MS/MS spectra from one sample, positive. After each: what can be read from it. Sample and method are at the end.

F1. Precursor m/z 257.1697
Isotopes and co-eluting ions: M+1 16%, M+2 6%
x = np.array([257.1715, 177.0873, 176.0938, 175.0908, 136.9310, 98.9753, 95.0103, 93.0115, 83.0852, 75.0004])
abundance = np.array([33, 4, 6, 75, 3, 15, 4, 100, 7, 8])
ann = ["precursor", "", "", "C7H15N2OS+ (loss of C6H10)", "", "", "", "", "C6H11+", ""]
Annotation: Likely formula C13H24N2OS ([M+H]+, ion C13H25N2OS+). (p = 0.74). Elutes at 3.0 min.

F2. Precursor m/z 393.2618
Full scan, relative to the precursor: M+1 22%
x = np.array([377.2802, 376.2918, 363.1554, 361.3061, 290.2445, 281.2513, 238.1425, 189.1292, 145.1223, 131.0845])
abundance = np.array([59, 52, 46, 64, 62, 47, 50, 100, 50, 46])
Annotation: Ion formula C18H37N2O7+; adduct and structure open. Another ion of the same compound would help confirm this. Some main peaks are unassigned, so the spectrum may be mixed. Elutes at 3.0 min.

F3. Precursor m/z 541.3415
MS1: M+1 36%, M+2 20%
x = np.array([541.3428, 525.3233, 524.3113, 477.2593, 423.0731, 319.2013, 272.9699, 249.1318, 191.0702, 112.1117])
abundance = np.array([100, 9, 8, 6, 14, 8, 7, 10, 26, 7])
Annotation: Mass differences fit NH3 to 524.3113. Low-mass fragments fit 112.1117 C7H14N+. No formula scored well. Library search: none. Elutes at 3.0 min.

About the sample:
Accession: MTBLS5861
